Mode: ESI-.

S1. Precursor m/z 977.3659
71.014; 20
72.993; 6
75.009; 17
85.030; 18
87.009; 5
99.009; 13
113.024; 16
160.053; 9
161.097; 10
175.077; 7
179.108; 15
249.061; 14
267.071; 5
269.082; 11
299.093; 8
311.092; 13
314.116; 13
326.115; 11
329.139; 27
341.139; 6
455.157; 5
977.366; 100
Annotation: By mass alone: 113.024 C5H5O3-, 99.009 C4H3O3-, 87.009 C3H3O3-, 85.030 C4H5O2-, 75.009 C2H3O3-, 72.993 C2HO3-, 71.014 C3H3O2-. Collision energy 27.5.

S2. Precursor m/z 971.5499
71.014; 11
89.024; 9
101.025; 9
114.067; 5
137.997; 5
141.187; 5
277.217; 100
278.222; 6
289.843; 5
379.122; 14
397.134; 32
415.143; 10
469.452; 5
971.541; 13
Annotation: By mass alone: 101.025 C4H5O3-, 89.024 C3H5O3-, 71.014 C3H3O2-. Collision energy 27.5.

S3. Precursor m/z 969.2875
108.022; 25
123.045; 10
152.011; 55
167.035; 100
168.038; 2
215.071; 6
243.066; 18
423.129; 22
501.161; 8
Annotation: Best ion formula, uncertain: C43H53O25-. Collision energy 27.5.
Peaks:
m/z 501.161 C22H29O13-
m/z 423.129 C20H23O10-
m/z 243.066 C14H11O4-
m/z 215.071 C13H11O3-
m/z 167.035 C8H7O4-
m/z 152.011 C7H4O4-•
m/z 123.045 C7H7O2-
m/z 108.022 C6H4O2-•

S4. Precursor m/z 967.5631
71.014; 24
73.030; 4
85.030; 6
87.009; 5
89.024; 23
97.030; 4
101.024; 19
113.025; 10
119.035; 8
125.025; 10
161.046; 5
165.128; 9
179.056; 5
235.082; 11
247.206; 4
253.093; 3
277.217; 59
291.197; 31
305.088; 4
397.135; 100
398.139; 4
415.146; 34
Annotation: By mass alone: 165.128 C11H17O-, 161.046 C6H9O5-, 125.025 C6H5O3-, 119.035 C4H7O4-, 113.025 C5H5O3-, 101.024 C4H5O3-, 89.024 C3H5O3-, 85.030 C4H5O2-, 71.014 C3H3O2-. Collision energy 27.5.

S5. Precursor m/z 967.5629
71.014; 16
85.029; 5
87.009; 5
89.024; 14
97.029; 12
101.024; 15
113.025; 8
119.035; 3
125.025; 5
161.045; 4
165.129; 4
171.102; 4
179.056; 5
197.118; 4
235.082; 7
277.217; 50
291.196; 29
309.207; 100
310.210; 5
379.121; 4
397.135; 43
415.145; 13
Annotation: By mass alone: 113.025 C5H5O3-, 101.024 C4H5O3-, 97.029 C5H5O2-, 89.024 C3H5O3-, 87.009 C3H3O3-, 85.029 C4H5O2-, 71.014 C3H3O2-. Collision energy 27.5.

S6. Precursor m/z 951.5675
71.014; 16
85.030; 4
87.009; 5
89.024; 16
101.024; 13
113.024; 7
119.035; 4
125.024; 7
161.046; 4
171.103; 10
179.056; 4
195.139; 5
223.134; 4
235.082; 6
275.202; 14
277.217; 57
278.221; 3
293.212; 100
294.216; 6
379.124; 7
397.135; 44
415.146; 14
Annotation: By mass alone: 171.103 C9H15O3-, 125.024 C6H5O3-, 113.024 C5H5O3-, 101.024 C4H5O3-, 89.024 C3H5O3-, 71.014 C3H3O2-. Collision energy 27.5.

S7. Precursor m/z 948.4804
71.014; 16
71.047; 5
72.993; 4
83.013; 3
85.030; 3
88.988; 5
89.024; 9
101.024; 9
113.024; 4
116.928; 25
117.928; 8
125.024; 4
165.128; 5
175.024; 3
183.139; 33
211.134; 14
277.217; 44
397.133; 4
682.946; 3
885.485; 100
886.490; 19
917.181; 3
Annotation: By mass alone: 101.024 C4H5O3-, 89.024 C3H5O3-, 71.014 C3H3O2-. Collision energy 27.5.

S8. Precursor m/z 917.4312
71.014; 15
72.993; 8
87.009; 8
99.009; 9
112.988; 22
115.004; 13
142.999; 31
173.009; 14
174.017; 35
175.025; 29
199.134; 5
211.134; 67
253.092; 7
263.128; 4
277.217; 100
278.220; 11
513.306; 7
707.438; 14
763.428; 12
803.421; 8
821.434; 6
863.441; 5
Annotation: By mass alone: 173.009 C6H5O6-, 142.999 C5H3O5-, 115.004 C4H3O4-, 99.009 C4H3O3-, 87.009 C3H3O3-, 72.993 C2HO3-, 71.014 C3H3O2-. Collision energy 27.5.

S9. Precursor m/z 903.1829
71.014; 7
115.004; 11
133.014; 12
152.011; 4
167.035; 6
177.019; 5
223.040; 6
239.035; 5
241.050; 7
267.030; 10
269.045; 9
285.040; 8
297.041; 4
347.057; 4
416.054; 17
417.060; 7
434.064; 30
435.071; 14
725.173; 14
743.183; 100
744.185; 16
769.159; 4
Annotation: Best ion formula, uncertain: C40H39O24-. Collision energy 27.5.
Peaks:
m/z 743.183 C35H35O18-
m/z 725.173 C35H33O17-
m/z 434.064 C23H14O9-•
m/z 416.054 C23H12O8-•
m/z 347.057 C20H11O6-
m/z 269.045 C15H9O5-
m/z 241.050 C14H9O4-
m/z 177.019 C9H5O4-
m/z 167.035 C8H7O4-
m/z 133.014 C4H5O5-
m/z 115.004 C4H3O4-
m/z 71.014 C3H3O2-

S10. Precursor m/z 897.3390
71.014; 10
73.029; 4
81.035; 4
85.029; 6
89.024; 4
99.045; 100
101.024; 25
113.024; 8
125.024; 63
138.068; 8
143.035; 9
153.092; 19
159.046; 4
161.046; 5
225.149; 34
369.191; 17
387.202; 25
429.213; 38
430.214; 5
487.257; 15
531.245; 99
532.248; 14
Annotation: Best ion formula, uncertain: C42H57O21-. Collision energy 27.5.
Peaks:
m/z 531.245 C25H39O12-
m/z 487.257 C24H39O10-
m/z 429.213 C21H33O9-
m/z 387.202 C19H31O8-
m/z 225.149 C13H21O3-
m/z 161.046 C6H9O5-
m/z 153.092 C9H13O2-
m/z 143.035 C6H7O4-
m/z 125.024 C6H5O3-
m/z 113.024 C5H5O3-
m/z 101.024 C4H5O3-
m/z 99.045 C5H7O2-
m/z 89.024 C3H5O3-
m/z 85.029 C4H5O2-
m/z 73.029 C3H5O2-
m/z 71.014 C3H3O2-

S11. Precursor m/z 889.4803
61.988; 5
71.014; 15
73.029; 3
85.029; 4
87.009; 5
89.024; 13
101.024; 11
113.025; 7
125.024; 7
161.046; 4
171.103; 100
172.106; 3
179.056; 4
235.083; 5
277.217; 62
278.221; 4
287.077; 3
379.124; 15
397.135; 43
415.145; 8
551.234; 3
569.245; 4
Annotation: Best ion formula, uncertain: C44H73O18-. Collision energy 27.5.
Peaks:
m/z 415.145 C15H27O13-
m/z 397.135 C15H25O12-
m/z 379.124 C15H23O11-
m/z 277.217 C18H29O2-
m/z 235.083 C9H15O7-
m/z 179.056 C6H11O6-
m/z 171.103 C9H15O3-
m/z 161.046 C6H9O5-
m/z 125.024 C6H5O3-
m/z 113.025 C5H5O3-
m/z 101.024 C4H5O3-
m/z 89.024 C3H5O3-
m/z 87.009 C3H3O3-
m/z 71.014 C3H3O2-

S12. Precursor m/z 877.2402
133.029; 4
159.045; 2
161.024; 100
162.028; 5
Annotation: Best ion formula, uncertain: C40H45O22-. Collision energy 27.5.
Peaks:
m/z 161.024 C9H5O3-
m/z 133.029 C8H5O2-

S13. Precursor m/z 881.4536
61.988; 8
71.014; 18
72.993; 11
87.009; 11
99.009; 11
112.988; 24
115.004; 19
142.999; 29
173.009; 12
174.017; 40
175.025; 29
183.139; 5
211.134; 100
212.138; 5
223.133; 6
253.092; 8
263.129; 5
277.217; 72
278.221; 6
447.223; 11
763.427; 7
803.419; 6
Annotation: By mass alone: 142.999 C5H3O5-, 115.004 C4H3O4-, 99.009 C4H3O3-, 87.009 C3H3O3-, 72.993 C2HO3-, 71.014 C3H3O2-. Collision energy 27.5.

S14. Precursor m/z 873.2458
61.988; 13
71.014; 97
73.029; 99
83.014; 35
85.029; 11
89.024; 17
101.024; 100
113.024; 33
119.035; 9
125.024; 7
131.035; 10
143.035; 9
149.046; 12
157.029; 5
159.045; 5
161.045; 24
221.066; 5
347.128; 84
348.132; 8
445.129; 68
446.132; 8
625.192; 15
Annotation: Best ion formula, uncertain: C41H45O21-. Collision energy 27.5.
Peaks:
m/z 445.129 C26H21O7-
m/z 221.066 C8H13O7-
m/z 161.045 C6H9O5-
m/z 159.045 C10H7O2-
m/z 149.046 C5H9O5-
m/z 143.035 C6H7O4-
m/z 131.035 C5H7O4-
m/z 125.024 C6H5O3-
m/z 119.035 C4H7O4-
m/z 113.024 C5H5O3-
m/z 101.024 C4H5O3-
m/z 89.024 C3H5O3-
m/z 85.029 C4H5O2-
m/z 83.014 C4H3O2-
m/z 73.029 C3H5O2-
m/z 71.014 C3H3O2-

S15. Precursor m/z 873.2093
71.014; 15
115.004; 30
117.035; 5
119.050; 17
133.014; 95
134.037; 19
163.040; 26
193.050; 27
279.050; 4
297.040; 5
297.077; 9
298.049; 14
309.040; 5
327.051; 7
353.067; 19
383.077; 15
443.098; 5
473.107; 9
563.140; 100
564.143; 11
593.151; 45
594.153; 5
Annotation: Best ion formula, uncertain: C40H41O22-. Collision energy 27.5.
Peaks:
m/z 593.151 C27H29O15-
m/z 563.140 C26H27O14-
m/z 443.098 C22H19O10-
m/z 383.077 C20H15O8-
m/z 353.067 C19H13O7-
m/z 327.051 C17H11O7-
m/z 309.040 C17H9O6-
m/z 298.049 C16H10O6-•
m/z 297.077 C17H13O5-
m/z 193.050 C10H9O4-
m/z 163.040 C9H7O3-
m/z 134.037 C8H6O2-•
m/z 133.014 C4H5O5-
m/z 119.050 C8H7O-
m/z 117.035 C8H5O-
m/z 115.004 C4H3O4-
m/z 71.014 C3H3O2-

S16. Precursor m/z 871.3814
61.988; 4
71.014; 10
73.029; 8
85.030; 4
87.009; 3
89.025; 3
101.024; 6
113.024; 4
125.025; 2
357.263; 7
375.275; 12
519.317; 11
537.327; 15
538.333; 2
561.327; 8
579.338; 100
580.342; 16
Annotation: By mass alone: 101.024 C4H5O3-, 73.029 C3H5O2-, 71.014 C3H3O2-. Collision energy 27.5.

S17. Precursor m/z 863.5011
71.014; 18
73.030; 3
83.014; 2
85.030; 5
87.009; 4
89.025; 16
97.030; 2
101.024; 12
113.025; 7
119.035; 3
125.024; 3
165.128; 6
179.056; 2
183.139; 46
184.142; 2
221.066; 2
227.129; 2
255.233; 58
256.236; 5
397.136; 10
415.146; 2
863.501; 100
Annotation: Ion C43H75O17-, likely [M-H]- of C43H76O17; structure open. Collision energy 27.5.
Peaks:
m/z 863.501 C43H75O17- precursor
m/z 397.136 C15H25O12-
m/z 255.233 C16H31O2-
m/z 227.129 C12H19O4-
m/z 183.139 C11H19O2-
m/z 179.056 C6H11O6-
m/z 165.128 C11H17O-
m/z 125.024 C6H5O3-
m/z 119.035 C4H7O4-
m/z 113.025 C5H5O3-
m/z 101.024 C4H5O3-
m/z 89.025 C3H5O3-
m/z 87.009 C3H3O3-
m/z 85.030 C4H5O2-
m/z 73.030 C3H5O2-
m/z 71.014 C3H3O2-

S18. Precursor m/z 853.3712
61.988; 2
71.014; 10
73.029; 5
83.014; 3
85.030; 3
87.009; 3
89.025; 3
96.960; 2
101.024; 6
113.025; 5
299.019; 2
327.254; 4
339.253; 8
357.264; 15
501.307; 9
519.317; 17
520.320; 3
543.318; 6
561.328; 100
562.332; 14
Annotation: Best ion formula, uncertain: C38H61O21-. Collision energy 27.5.
Peaks:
m/z 561.328 C28H49O11-
m/z 543.318 C28H47O10-
m/z 519.317 C26H47O10-
m/z 501.307 C26H45O9-
m/z 357.264 C20H37O5-
m/z 113.025 C5H5O3-
m/z 101.024 C4H5O3-
m/z 73.029 C3H5O2-
m/z 71.014 C3H3O2-

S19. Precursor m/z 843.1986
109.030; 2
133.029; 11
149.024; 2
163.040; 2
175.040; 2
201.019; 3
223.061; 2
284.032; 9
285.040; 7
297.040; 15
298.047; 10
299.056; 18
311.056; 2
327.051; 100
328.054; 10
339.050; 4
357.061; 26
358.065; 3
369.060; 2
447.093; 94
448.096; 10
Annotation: Best ion formula, uncertain: C39H39O21-. Collision energy 27.5.
Peaks:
m/z 447.093 C21H19O11-
m/z 357.061 C18H13O8-
m/z 327.051 C17H11O7-
m/z 299.056 C16H11O6-
m/z 297.040 C16H9O6-
m/z 133.029 C8H5O2-

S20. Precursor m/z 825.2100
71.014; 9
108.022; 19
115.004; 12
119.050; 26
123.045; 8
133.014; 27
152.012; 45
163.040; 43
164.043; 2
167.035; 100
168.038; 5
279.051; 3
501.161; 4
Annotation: Best ion formula, uncertain: C36H41O22-. Collision energy 27.5.
Peaks:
m/z 167.035 C8H7O4-
m/z 163.040 C9H7O3-
m/z 152.012 C7H4O4-•
m/z 133.014 C4H5O5-
m/z 123.045 C7H7O2-
m/z 119.050 C8H7O-
m/z 115.004 C4H3O4-
m/z 108.022 C6H4O2-•
m/z 71.014 C3H3O2-

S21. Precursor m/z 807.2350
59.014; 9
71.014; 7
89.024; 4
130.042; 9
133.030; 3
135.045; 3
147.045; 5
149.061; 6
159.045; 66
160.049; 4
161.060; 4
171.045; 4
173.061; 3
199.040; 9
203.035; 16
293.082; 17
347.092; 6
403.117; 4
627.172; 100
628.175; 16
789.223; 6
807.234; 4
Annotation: Precursor loses C6H12O6 to 627.172. By mass alone: 71.014 C3H3O2-, 59.014 C2H3O2-. Collision energy 27.5.

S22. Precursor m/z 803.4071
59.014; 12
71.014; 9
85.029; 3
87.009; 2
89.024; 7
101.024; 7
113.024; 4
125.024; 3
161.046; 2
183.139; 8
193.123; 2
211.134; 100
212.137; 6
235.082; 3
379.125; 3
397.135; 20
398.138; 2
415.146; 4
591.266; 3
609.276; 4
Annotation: Ion C39H63O17-, likely [M-H]- of C39H64O17; structure open. Collision energy 27.5.
Peaks:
m/z 609.276 C27H45O15-
m/z 415.146 C15H27O13-
m/z 397.135 C15H25O12-
m/z 211.134 C12H19O3-
m/z 183.139 C11H19O2-
m/z 113.024 C5H5O3-
m/z 101.024 C4H5O3-
m/z 89.024 C3H5O3-
m/z 71.014 C3H3O2-
m/z 59.014 C2H3O2-

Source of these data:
Organism listed for the study: Ficus carica
Mass spectrometer: Q Exactive
Project: Reference metabolome of Ficus carica, several tissues, redundant spectra removed
